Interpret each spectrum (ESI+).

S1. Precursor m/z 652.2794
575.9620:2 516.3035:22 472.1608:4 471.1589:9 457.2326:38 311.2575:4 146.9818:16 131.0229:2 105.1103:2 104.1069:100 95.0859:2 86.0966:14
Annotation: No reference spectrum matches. No formula scored well. Small ions: 104.1069 C5H14NO+, 86.0966 C5H12N+. tR 5.9 min.

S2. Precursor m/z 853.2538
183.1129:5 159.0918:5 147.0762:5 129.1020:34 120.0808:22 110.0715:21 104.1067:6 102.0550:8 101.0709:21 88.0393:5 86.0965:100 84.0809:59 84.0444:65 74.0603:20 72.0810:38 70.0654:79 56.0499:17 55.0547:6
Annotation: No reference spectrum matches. No formula scored well. Small ions: 159.0918 C10H11N2+, 120.0808 C8H10N+, 104.1067 C5H14NO+, 102.0550 C4H8NO2+, 101.0709 C4H9N2O+, 88.0393 C3H6NO2+, 86.0965 C5H12N+, 84.0809 C5H10N+, 84.0444 C4H6NO+, 74.0603 C3H8NO+, 72.0810 C4H10N+, 70.0654 C4H8N+, 56.0499 C3H6N+, 55.0547 C4H7+. tR 5.7 min.

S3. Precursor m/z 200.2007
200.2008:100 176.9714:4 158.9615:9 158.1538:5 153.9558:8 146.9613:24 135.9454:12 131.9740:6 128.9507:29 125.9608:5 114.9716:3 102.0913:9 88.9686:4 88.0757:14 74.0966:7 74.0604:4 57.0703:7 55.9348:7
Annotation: Ion formula probably C12H26NO+. A better scan would help confirm this. tR 6.0 min.

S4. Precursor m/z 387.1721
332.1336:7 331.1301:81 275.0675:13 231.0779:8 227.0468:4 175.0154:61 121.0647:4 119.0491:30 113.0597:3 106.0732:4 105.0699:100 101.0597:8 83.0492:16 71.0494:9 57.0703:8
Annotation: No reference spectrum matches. No formula scored well. Small ions: 105.0699 C8H9+, 101.0597 C5H9O2+, 83.0492 C5H7O+, 71.0494 C4H7O+, 57.0703 C4H9+. tR 5.4 min.

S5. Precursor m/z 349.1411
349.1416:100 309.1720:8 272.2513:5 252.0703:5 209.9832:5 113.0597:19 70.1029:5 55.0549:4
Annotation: Ion formula probably C20H22NaO4+. tR 5.8 min.

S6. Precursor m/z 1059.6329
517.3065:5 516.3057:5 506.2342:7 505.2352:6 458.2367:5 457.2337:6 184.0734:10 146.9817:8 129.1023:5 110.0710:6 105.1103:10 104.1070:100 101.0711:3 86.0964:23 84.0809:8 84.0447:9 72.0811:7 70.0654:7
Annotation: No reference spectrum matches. No formula scored well. Small ions: 129.1023 C6H13N2O+, 110.0710 C5H8N3+, 104.1070 C5H14NO+, 86.0964 C5H12N+, 84.0809 C5H10N+, 84.0447 C4H6NO+, 72.0811 C4H10N+, 70.0654 C4H8N+. tR 5.8 min.

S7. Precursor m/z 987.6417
495.3260:3 494.3244:44 476.3123:9[C24H47NO6P+] 184.0733:99[C5H15NO4P+] 129.1019:4 125.0000:5[C2H6O4P+] 110.0713:3 104.1070:100[C5H14NO+] 101.0711:2 86.0965:19[C5H12N+] 84.0809:2 84.0446:4[C4H6NO+] 72.0811:2 70.0654:5[C4H8N+] 60.0813:5[C3H10N+]
Annotation: Ion formula probably C48H97N2O14P2+. Likely class: Glycerophospholipids. Estimated probability 0.88. tR 5.9 min.

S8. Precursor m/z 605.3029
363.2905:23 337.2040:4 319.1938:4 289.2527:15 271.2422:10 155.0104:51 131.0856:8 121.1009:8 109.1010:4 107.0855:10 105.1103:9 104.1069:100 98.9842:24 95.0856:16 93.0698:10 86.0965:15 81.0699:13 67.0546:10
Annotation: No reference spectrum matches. No formula scored well. Small ions: 131.0856 C10H11+, 121.1009 C9H13+, 107.0855 C8H11+, 104.1069 C5H14NO+, 95.0856 C7H11+, 93.0698 C7H9+, 86.0965 C5H12N+, 81.0699 C6H9+, 67.0546 C5H7+. tR 6.1 min.
